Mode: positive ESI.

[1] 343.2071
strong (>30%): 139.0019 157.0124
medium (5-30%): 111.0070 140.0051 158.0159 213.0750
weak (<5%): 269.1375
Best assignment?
Tentatively tributyl (Z)-prop-1-ene-1,2,3-tricarboxylate, CCCCOC(=O)C=C(CC(=O)OCCCC)C(=O)OCCCC (C18H30O6, [M+H]+). Estimated probability 0.54. Eluted at 14.4 min.
Possible structures for C18H30O6 [M+H]+ (probability): tributyl (Z)-prop-1-ene-1,2,3-tricarboxylate, CCCCOC(=O)C=C(CC(=O)OCCCC)C(=O)OCCCC: 54%; something else: 46%
Peaks: 111.0070 C5H3O3+; 157.0124 C6H5O5+ loss of C12H26O; 213.0750 C10H13O5+ loss of C8H18O; 269.1375 C14H21O5+ loss of C4H10O

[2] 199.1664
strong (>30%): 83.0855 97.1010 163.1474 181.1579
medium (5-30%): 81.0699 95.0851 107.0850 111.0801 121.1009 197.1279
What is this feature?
No formula scored well. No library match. Eluted at 11.6 min.

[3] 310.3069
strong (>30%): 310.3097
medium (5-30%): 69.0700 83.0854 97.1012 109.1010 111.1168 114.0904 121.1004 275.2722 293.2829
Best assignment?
Likely formula C20H39NO ([M+H]+, ion C20H40NO+). Estimated probability 0.83. Eluted at 16.3 min.
Peaks: 69.0700 C5H9+; 83.0854 C6H11+; 97.1012 C7H13+; 109.1010 C8H13+; 111.1168 C8H15+ loss of C12H25NO; 114.0904 C6H12NO+ loss of C14H28; 121.1004 C9H13+ loss of C11H27NO; 275.2722 C20H35+ loss of H2O + NH3; 293.2829 C20H37O+ loss of NH3; 310.3097 precursor

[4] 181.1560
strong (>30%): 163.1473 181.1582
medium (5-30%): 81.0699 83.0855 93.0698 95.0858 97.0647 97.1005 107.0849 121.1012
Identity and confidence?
Fragments with one fitting formula: 121.1012 C9H13+. No formula scored well. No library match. Eluted at 11.6 min.

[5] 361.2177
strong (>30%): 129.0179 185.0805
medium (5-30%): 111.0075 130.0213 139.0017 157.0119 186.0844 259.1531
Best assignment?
Tentatively Tributyl citrate, CCCCOC(=O)CC(O)(CC(=O)OCCCC)C(=O)OCCCC (C18H32O7, [M+H]+). Estimated probability 0.53. Eluted at 13.8 min.
Possible structures for C18H32O7 [M+H]+ (probability): Tributyl citrate, CCCCOC(=O)CC(O)(CC(=O)OCCCC)C(=O)OCCCC: 53%; tris(2-methylpropyl) 2-hydroxypropane-1,2,3-tricarboxylate, CC(C)COC(=O)CC(O)(CC(=O)OCC(C)C)C(=O)OCC(C)C: 5%; something else: 42%
Peaks: 111.0075 C5H3O3+; 129.0179 C5H5O4+; 157.0119 C6H5O5+; 185.0805 C9H13O4+ loss of C9H20O3; 259.1531 C13H23O5+ loss of C5H10O2

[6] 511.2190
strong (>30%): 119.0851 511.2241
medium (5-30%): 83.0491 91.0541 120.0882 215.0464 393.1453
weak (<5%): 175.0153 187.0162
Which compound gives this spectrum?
Tentative composition C29H36O6P+. Estimated probability 0.78. Eluted at 11.6 min.
Possible structures for C29H35O6P [M+H]+ (probability): CC(C)(c1ccccc1)c1ccc(OP2(=O)OCC(CO)(CO)CO2)c(C(C)(C)c2ccccc2)c1 (in silico): 10%; something else: 90%
Peaks: 83.0491 C5H7O+; 91.0541 C7H7+; 119.0851 C9H11+; 175.0153 C6H8O4P+; 215.0464 C9H12O4P+; 511.2241 precursor

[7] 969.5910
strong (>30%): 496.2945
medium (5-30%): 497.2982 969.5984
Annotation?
Tentative composition C56H88N2NaO6P2+. This ion alone may not settle the call. Estimated probability 0.63. Eluted at 16.3 min.

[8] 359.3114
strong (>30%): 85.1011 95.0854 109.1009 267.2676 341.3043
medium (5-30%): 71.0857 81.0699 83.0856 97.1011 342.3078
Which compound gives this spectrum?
Likely the lipid MG 18:0 (C21H42O4, [M+H]+). Estimated probability 0.78. Eluted at 16.2 min.
Peaks: 71.0857 C5H11+; 81.0699 C6H9+; 83.0856 C6H11+; 85.1011 C6H13+; 95.0854 C7H11+; 97.1011 C7H13+; 109.1009 C8H13+; 267.2676 C18H35O+ loss of C3H8O3; 341.3043 C21H41O3+ loss of H2O

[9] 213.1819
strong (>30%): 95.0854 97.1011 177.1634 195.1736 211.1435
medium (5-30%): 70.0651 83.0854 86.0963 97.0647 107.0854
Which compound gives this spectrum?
No formula scored well. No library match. Eluted at 12.4 min.

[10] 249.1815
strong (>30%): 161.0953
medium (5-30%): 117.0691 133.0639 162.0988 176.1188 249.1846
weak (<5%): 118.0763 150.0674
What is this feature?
No formula scored well. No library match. Eluted at 11.3 min.

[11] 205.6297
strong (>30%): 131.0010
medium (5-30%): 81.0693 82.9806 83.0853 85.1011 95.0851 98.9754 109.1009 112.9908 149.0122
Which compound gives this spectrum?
No formula scored well. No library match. Eluted at 14.7 min.

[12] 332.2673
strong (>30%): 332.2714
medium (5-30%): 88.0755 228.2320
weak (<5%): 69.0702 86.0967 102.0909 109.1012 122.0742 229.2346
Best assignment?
Tentatively N-(3-chloropropyl)hexadecanamide, CCCCCCCCCCCCCCCC(=O)NCCCCl or a related isomer (C19H38ClNO, [M+H]+). Estimated probability 0.51. Eluted at 15.4 min.
Peaks: 69.0702 C5H9+; 86.0967 C5H12N+; 88.0755 C4H10NO+; 102.0909 C5H12NO+; 109.1012 C8H13+; 122.0742 C5H13ClN+; 228.2320 C14H30NO+ loss of C5H9Cl; 332.2714 precursor

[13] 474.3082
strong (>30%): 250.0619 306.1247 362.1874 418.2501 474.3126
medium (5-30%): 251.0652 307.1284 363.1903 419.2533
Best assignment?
Tentative composition C28H45NO3P+. Likely class: Benzene and substituted derivatives. Estimated probability 0.72. Eluted at 16.3 min.
Possible structures for C28H44NO3P [M+H]+ (probability): CC(C)(C)c1ccc(OP(N)(=O)Oc2ccc(C(C)(C)C)cc2C(C)(C)C)c(C(C)(C)C)c1 (in silico): 18%; something else: 82%
Peaks: 250.0619 C12H13NO3P+; 306.1247 C16H21NO3P+ loss of C12H24; 362.1874 C20H29NO3P+ loss of C8H16; 418.2501 C24H37NO3P+ loss of C4H8; 474.3126 precursor

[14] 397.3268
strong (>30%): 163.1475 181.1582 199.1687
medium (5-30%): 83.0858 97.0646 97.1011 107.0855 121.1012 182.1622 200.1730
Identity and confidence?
Tentative composition C24H45O4+. This ion alone may not settle the call. Estimated probability 0.82. Eluted at 11.6 min.
Peaks: 83.0858 C6H11+; 97.0646 C6H9O+; 97.1011 C7H13+; 107.0855 C8H11+; 121.1012 C9H13+; 163.1475 C12H19+; 181.1582 C12H21O+; 199.1687 C12H23O2+ loss of C12H22O2

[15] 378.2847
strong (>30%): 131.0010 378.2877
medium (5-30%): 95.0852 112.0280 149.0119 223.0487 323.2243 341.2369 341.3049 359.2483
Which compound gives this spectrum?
No formula scored well. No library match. Eluted at 16.2 min.

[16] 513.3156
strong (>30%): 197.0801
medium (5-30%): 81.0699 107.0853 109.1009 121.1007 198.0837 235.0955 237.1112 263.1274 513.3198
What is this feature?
Fragments with one fitting formula: 107.0853 C8H11+, 81.0699 C6H9+. Ranked ion formulas (unconfirmed): C26H45N2O8+, score 0.08. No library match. Eluted at 14.9 min.

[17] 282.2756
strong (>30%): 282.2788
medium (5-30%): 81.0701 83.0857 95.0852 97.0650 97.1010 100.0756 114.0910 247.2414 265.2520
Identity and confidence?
A weak lead: FA 18:1 amide, C18H35NO, [M+H]+. Estimated probability 0.68. Eluted at 14.8 min.
Peaks: 81.0701 C6H9+; 83.0857 C6H11+ loss of C12H25NO; 95.0852 C7H11+ loss of C11H25NO; 97.0650 C6H9O+ loss of C12H27N; 97.1010 C7H13+ loss of C11H23NO; 100.0756 C5H10NO+ loss of C13H26; 114.0910 C6H12NO+ loss of C12H24; 247.2414 C18H31+ loss of H2O + NH3; 265.2520 C18H33O+ loss of NH3; 282.2788 precursor

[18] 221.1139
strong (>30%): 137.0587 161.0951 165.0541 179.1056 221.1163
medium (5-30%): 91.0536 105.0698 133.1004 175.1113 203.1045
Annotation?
Mass differences fit H2O to 203.1045. No formula scored well. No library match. Eluted at 11.8 min.

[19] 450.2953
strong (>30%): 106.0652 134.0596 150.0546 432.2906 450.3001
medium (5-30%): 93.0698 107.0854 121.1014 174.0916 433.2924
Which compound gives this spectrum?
Tentative composition C29H40NO3+. Estimated probability 0.70. Eluted at 13.1 min.
Peaks: 93.0698 C7H9+; 106.0652 C7H8N+; 107.0854 C8H11+; 121.1014 C9H13+; 134.0596 C8H8NO+; 150.0546 C8H8NO2+; 174.0916 C11H12NO+; 432.2906 C29H38NO2+ loss of H2O; 450.3001 precursor

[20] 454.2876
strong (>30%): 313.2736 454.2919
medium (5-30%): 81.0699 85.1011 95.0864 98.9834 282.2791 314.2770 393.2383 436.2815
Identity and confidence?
A weak lead: LPE 16:0, C21H44NO7P, [M+H]+. Estimated probability 0.60. Eluted at 11.6 min.
Peaks: 81.0699 C6H9+; 85.1011 C6H13+; 95.0864 C7H11+; 98.9834 H4O4P+; 282.2791 C18H36NO+ loss of C3H9O6P; 313.2736 C19H37O3+ loss of C2H8NO4P; 393.2383 C19H38O6P+ loss of C2H7NO; 436.2815 C21H43NO6P+ loss of H2O; 454.2919 precursor

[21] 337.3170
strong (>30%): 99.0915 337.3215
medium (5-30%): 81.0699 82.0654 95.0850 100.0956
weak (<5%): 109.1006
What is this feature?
Tentative composition C21H41N2O+. Estimated probability 0.70. Eluted at 15.1 min.
Peaks: 81.0699 C6H9+; 82.0654 C5H8N+; 95.0850 C7H11+; 99.0915 C5H11N2+; 109.1006 C8H13+; 337.3215 precursor

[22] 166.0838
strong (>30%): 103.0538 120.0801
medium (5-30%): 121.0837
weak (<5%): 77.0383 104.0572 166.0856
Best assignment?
Likely formula C9H11NO2 ([M+H]+, ion C9H12NO2+). Estimated probability 0.88. Eluted at 11.3 min.
Possible structures for C9H11NO2 [M+H]+ (probability): Phenylalanine, NC(Cc1ccccc1)C(=O)O: 30%; something else: 70%
Peaks: 77.0383 C6H5+ loss of C3H7NO2; 103.0538 C8H7+ loss of CH5NO2; 120.0801 C8H10N+ loss of CH2O2; 166.0856 precursor

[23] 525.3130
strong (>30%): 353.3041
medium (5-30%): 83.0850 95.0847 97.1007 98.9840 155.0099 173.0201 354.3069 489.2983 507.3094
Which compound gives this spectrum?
A weak lead: LPG 19:1, C25H49O9P, [M+H]+. Estimated probability 0.58. Eluted at 12.7 min.
Peaks: 83.0850 C6H11+; 95.0847 C7H11+; 97.1007 C7H13+; 98.9840 H4O4P+; 155.0099 C3H8O5P+; 173.0201 C3H10O6P+; 353.3041 C22H41O3+ loss of C3H9O6P; 489.2983 C25H46O7P+ loss of 2 H2O; 507.3094 C25H48O8P+ loss of H2O

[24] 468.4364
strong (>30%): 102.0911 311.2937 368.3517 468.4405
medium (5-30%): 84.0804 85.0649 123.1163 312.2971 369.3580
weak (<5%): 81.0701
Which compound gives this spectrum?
Tentatively CCCCCCCCCCCCCCCCCC(=O)OCCN1C(C)(C)CC(O)CC1(C)C or a related isomer (C29H57NO3, [M+H]+). Likely class: Fatty Acyls. Estimated probability 0.59. Eluted at 15.2 min.
Possible structures for C29H57NO3 [M+H]+ (probability): CCCCCCCCCCCCCCCCCC(=O)OCCN1C(C)(C)CC(O)CC1(C)C: 59%; something else: 41%
Peaks: 81.0701 C6H9+; 84.0804 C5H10N+; 85.0649 C5H9O+; 102.0911 C5H12NO+; 123.1163 C9H15+; 311.2937 C20H39O2+ loss of C9H19NO; 368.3517 C23H46NO2+ loss of C6H12O; 468.4405 precursor

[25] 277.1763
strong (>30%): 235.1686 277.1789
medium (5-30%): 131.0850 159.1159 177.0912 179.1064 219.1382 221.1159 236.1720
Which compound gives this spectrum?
No formula scored well. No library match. Eluted at 12.1 min.

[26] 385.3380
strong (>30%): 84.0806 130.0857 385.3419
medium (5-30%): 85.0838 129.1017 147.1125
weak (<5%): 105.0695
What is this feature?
Likely Lys-C16:0, CCCCCCCCCCCCCCCC(=O)NC(CCCCN)C(=O)O or a close isomer (C22H44N2O3, [M+H]+). Likely class: Carboxylic acids and derivatives. Estimated probability 0.76. Eluted at 11.4 min.
Possible structures for C22H44N2O3 [M+H]+ (probability): Lys-C16:0, CCCCCCCCCCCCCCCC(=O)NC(CCCCN)C(=O)O: 76%; 2-amino-6-(hexadecanoylamino)hexanoic acid, CCCCCCCCCCCCCCCC(=O)NCCCCC(N)C(=O)O: 4%; something else: 20%
Peaks: 84.0806 C5H10N+; 105.0695 C8H9+; 129.1017 C6H13N2O+; 130.0857 C6H12NO2+; 147.1125 C6H15N2O2+; 385.3419 precursor

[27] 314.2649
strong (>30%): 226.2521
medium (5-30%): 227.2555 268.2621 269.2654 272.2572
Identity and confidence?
Tentatively 2-acetamidohexadecanoic acid, CCCCCCCCCCCCCCC(NC(C)=O)C(=O)O or a related isomer (C18H35NO3, [M+H]+). Likely class: Carboxylic acids and derivatives. Estimated probability 0.68. Eluted at 13.3 min.
Possible structures for C18H35NO3 [M+H]+ (probability): 2-acetamidohexadecanoic acid, CCCCCCCCCCCCCCC(NC(C)=O)C(=O)O: 68%; 2-acetamido-4-hexyldecanoic acid, CCCCCCC(CCCCCC)CC(NC(C)=O)C(=O)O: 4%; something else: 28%
Peaks: 226.2521 C15H32N+ loss of C3H4O3; 268.2621 C17H34NO+ loss of CH2O2; 272.2572 C16H34NO2+ loss of C2H2O

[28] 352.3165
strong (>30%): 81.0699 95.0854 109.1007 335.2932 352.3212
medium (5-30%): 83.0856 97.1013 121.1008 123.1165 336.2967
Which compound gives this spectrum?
Likely formula C22H38O2 ([M+NH4]+, ion C22H42NO2+). Likely class: Fatty Acyls. Estimated probability 0.89. Eluted at 14.3 min.
Peaks: 81.0699 C6H9+; 83.0856 C6H11+; 95.0854 C7H11+; 97.1013 C7H13+; 109.1007 C8H13+; 121.1008 C9H13+; 123.1165 C9H15+; 335.2932 C22H39O2+ loss of NH3; 352.3212 precursor

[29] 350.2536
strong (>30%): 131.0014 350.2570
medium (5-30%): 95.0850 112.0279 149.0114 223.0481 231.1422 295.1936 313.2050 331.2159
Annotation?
No formula scored well. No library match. Eluted at 14.7 min.

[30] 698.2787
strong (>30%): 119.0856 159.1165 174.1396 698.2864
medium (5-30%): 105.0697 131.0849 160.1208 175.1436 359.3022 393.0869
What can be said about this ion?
Fragments with one fitting formula: 159.1165 C12H15+, 119.0856 C9H11+, 105.0697 C8H9+. No formula scored well. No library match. Eluted at 15.2 min.

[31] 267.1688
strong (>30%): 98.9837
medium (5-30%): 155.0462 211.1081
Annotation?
[M+H]+ of C12H27O4P, probably Tributyl phosphate, CCCCOP(=O)(OCCCC)OCCCC. Likely class: Organic phosphoric acids and derivatives. Estimated probability 0.78. Eluted at 11.4 min.
Possible structures for C12H27O4P [M+H]+ (probability): Tributyl phosphate, CCCCOP(=O)(OCCCC)OCCCC: 78%; Triisobutyl phosphate, CC(C)COP(=O)(OCC(C)C)OCC(C)C: 6%; something else: 16%
Peaks: 98.9837 H4O4P+ loss of C12H24; 155.0462 C4H12O4P+ loss of C8H16; 211.1081 C8H20O4P+ from *OP(=O)(OCCCC)OCCCC

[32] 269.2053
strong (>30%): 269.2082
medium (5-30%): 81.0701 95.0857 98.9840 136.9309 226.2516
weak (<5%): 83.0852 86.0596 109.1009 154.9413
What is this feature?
Fragments with one fitting formula: 109.1009 C8H13+, 95.0857 C7H11+, 83.0852 C6H11+, 81.0701 C6H9+. No formula scored well. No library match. Eluted at 11.5 min.

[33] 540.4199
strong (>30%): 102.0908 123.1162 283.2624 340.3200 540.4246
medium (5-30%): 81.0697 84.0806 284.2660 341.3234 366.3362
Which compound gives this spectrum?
Likely formula C31H57NO6 ([M+H]+, ion C31H58NO6+). Estimated probability 0.84. Eluted at 13.9 min.
Possible structures for C31H57NO6 [M+H]+ (probability): CCCCCCCCCCCCCCCC(=O)OCCN1C(C)(C)CC(OC(=O)CCC(=O)O)CC1(C)C (in silico): 18%; something else: 82%
Peaks: 81.0697 C6H9+; 84.0806 C5H10N+; 102.0908 C5H12NO+; 123.1162 C9H15+; 283.2624 C18H35O2+; 340.3200 C21H42NO2+; 366.3362 C23H44NO2+ loss of C8H14O4; 540.4246 precursor

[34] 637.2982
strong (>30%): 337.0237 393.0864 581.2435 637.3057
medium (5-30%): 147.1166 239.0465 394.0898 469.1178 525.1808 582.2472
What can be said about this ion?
Tentative composition C33H51O8P2+. Likely class: Organic phosphoric acids and derivatives. Estimated probability 0.80. Eluted at 15.7 min.
Peaks: 147.1166 C11H15+; 239.0465 C11H12O4P+; 393.0864 C15H23O8P2+; 469.1178 C21H27O8P2+ loss of C12H24; 525.1808 C25H35O8P2+ loss of C8H16; 581.2435 C29H43O8P2+ loss of C4H8; 637.3057 precursor

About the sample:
Organism: Burkholderia
MS platform: impact
Preparation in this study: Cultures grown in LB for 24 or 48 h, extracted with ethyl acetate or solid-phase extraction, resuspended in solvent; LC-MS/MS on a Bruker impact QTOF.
Run details: extract: ethyl acetate; medium: LB; time: 48 h
Title: Burkholderia trimethoprim LB
Keywords: Burkholderia, Trimethoprim
Repository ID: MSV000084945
